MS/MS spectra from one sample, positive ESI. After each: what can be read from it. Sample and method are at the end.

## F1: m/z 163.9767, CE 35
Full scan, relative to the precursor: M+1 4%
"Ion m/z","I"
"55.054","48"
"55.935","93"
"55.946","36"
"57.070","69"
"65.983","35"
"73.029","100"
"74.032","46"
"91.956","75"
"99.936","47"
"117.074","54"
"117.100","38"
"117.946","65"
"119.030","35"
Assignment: Likely iron adduct ion: FeC3H8O4+. RT 477 s.

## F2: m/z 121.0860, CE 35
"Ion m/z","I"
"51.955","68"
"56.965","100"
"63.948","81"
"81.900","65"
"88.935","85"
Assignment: Likely formula C5H12O3 ([M+H]+, ion C5H13O3+). Much of the strong signal is not assigned to this ion. The spectrum may be mixed. RT 471 s.

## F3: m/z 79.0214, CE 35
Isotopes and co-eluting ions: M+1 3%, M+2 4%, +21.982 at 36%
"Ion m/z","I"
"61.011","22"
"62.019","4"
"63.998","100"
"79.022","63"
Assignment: Dimethyl sulfoxide, C[S+](C)[O-]; C2H6OS, [M+H]+. No standard was run. RT 482 s.
Ranked candidates for C2H6OS [M+H]+: 0.90 Dimethyl sulfoxide, C[S+](C)[O-]; 0.10 something else
Peaks: 61.011 C2H5S+ (H2O lost); 79.022 C2H7OS+ (precursor)

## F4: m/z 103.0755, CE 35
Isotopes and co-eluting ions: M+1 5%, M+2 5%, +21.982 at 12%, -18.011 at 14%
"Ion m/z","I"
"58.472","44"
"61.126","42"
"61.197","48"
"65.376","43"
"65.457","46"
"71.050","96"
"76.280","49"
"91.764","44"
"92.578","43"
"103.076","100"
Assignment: Ion formula C5H11O2+; adduct and structure open. A better scan would help confirm this. Much of the strong signal is not assigned to this ion. RT 481 s.

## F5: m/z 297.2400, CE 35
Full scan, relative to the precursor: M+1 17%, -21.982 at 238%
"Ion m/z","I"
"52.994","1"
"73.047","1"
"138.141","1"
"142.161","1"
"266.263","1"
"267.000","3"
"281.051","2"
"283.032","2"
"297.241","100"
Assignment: Ion formula C16H34NaO3+; adduct and structure open. Another ion of the same compound would help confirm this. RT 483 s.

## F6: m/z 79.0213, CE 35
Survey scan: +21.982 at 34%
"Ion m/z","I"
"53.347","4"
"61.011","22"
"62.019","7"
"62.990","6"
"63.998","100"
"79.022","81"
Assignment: Dimethyl sulfoxide, C[S+](C)[O-]; C2H6OS, [M+H]+. No standard was run. RT 472 s.
Ranked candidates for C2H6OS [M+H]+: 0.90 Dimethyl sulfoxide, C[S+](C)[O-]; 0.10 something else
Peaks: 61.011 C2H5S+ (H2O lost); 62.990 CH3OS+ (CH4 lost); 79.022 C2H7OS+ (precursor)

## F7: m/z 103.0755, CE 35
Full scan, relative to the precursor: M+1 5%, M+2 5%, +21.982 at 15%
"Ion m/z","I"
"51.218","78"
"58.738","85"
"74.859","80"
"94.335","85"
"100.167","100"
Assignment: Tentative composition C5H11O2+. A better scan would help confirm this. Much of the strong signal is not assigned to this ion. RT 476 s.

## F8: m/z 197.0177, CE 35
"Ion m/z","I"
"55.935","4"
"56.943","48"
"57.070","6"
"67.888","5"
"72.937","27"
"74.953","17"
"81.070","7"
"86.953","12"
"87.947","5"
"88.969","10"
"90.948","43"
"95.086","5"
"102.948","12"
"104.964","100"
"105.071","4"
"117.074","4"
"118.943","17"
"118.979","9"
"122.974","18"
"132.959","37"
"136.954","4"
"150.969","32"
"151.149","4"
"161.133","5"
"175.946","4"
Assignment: Ion formula C6H10N2NaS2+; adduct and structure open. Another ion of the same compound would help confirm this. Much of the strong signal is not assigned to this ion. The spectrum may be mixed. RT 478 s.

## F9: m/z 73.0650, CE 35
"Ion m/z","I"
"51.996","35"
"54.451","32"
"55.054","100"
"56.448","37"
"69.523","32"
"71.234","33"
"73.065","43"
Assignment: Ion formula C4H9O+; adduct and structure open. RT 474 s.

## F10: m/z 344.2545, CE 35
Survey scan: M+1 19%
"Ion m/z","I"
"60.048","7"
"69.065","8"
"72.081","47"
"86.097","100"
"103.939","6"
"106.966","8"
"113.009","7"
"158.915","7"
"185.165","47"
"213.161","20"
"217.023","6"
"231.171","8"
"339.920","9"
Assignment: Tentatively Val-Leu-Ile, CCC(C)C(NC(=O)C(CC(C)C)NC(=O)C(N)C(C)C)C(=O)O or a related isomer (C17H33N3O4, [M+H]+). Class: Polypeptides. RT 476 s.
Ranked candidates for C17H33N3O4 [M+H]+: 0.06 Val-Ile-Ile, CCC(C)C(NC(=O)C(NC(=O)C(N)C(C)C)C(C)CC)C(=O)O; 0.04 Val-Ile-Leu, CCC(C)C(NC(=O)C(N)C(C)C)C(=O)NC(CC(C)C)C(=O)O; 0.03 Val-Leu-Ile, CCC(C)C(NC(=O)C(CC(C)C)NC(=O)C(N)C(C)C)C(=O)O; 0.87 something else
Peaks: 72.081 C4H10N+; 86.097 C5H12N+; 185.165 C10H21N2O+; 213.161 C11H21N2O2+; 231.171 C11H23N2O3+

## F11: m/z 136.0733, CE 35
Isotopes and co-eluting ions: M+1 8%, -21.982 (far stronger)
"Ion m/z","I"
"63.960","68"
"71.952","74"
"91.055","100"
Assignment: Ion formula C6H11NNaO+; adduct and structure open. Another ion of the same compound would help confirm this. RT 484 s.

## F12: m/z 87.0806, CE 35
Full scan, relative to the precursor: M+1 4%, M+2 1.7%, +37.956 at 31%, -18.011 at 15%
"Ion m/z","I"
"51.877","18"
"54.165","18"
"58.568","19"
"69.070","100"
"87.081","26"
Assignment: Ion formula C5H11O+; adduct and structure open. A better scan would help confirm this. RT 479 s.
Ranked candidates for C5H10O [M+H]+: 0.14 Cyclopentanol, OC1CCCC1; 0.06 2-Methyltetrahydrofuran, CC1CCCO1; 0.04 Pentanal, CCCCC=O; 0.03 Methyl isopropyl ketone, CC(=O)C(C)C; 0.03 Tetrahydropyran, C1CCOCC1; 0.70 something else
Peaks: 69.070 C5H9+ (H2O lost); 87.081 C5H11O+ (precursor)

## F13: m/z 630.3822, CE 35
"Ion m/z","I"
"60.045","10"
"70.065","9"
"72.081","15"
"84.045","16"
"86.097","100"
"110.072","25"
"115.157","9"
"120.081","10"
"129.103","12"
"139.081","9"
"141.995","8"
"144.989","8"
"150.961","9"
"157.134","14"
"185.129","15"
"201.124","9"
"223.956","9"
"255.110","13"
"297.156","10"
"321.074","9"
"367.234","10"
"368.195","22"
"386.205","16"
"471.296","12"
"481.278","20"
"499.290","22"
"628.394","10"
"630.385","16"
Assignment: Tentative composition C28H52N7O9+. The call may need more than this one scan. The spectrum may be mixed. RT 477 s.
Peaks: 60.045 C2H6NO+; 70.065 C4H8N+; 72.081 C4H10N+; 84.045 C4H6NO+; 86.097 C5H12N+; 110.072 C5H8N3+; 120.081 C8H10N+; 129.103 C6H13N2O+; 144.989 C3HN2O5+; 157.134 C8H17N2O+; 185.129 C9H17N2O2+; 201.124 C9H17N2O3+; 255.110 C10H15N4O4+; 367.234 C17H35O8+; 368.195 C16H26N5O5+; 386.205 C16H28N5O6+; 481.278 C22H37N6O6+; 499.290 C22H39N6O7+; 630.385 C28H52N7O9+ (precursor)

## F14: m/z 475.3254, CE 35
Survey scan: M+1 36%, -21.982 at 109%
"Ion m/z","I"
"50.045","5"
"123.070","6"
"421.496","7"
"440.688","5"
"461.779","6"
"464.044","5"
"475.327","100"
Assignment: Tentative composition C24H44N4NaO4+. Another ion of the same compound would help confirm this. RT 472 s.

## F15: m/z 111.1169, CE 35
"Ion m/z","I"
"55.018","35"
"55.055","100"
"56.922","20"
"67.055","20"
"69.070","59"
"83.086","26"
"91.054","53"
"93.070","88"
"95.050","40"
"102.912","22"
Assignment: Ion formula C8H15+; adduct and structure open. The spectrum may be mixed. RT 472 s.

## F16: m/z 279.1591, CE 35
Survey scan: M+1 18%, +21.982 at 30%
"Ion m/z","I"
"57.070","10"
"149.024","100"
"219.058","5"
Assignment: [M+H]+ of C16H22O4; probably Dibutyl phthalate, CCCCOC(=O)c1ccccc1C(=O)OCCCC or a near isomer. Class: Benzene and substituted derivatives. RT 481 s.
Ranked candidates for C16H22O4 [M+H]+: 0.82 Dibutyl phthalate, CCCCOC(=O)c1ccccc1C(=O)OCCCC; 0.06 Diisobutyl phthalate, CC(C)COC(=O)c1ccccc1C(=O)OCC(C)C; 0.12 something else
Peaks: 57.070 C4H9+; 149.024 C8H5O3+

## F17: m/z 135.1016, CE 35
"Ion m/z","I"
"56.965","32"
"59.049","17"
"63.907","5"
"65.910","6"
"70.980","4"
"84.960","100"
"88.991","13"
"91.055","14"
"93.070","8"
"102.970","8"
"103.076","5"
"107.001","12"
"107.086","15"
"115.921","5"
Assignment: Tentative composition C6H15O3+. Much of the strong signal is not assigned to this ion. The spectrum may be mixed. RT 479 s.

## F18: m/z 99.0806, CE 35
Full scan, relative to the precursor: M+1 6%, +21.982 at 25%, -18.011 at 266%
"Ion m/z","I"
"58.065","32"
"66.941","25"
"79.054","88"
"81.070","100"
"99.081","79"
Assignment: Likely formula C6H10O ([M+H]+, ion C6H11O+). RT 483 s.

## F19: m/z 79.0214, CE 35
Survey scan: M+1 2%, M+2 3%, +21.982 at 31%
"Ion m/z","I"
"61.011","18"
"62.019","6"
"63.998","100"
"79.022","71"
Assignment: Dimethyl sulfoxide, C[S+](C)[O-]; C2H6OS, [M+H]+. No standard was run. RT 477 s.
Ranked candidates for C2H6OS [M+H]+: 0.90 Dimethyl sulfoxide, C[S+](C)[O-]; 0.10 something else
Peaks: 61.011 C2H5S+ (H2O lost); 79.022 C2H7OS+ (precursor)

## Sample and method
Organism: Vibrio cholerae
Instrument: Thermo Fusion Orbitrap
Method: rp pos
Material: bacterial cells
Strain: N16961 background
This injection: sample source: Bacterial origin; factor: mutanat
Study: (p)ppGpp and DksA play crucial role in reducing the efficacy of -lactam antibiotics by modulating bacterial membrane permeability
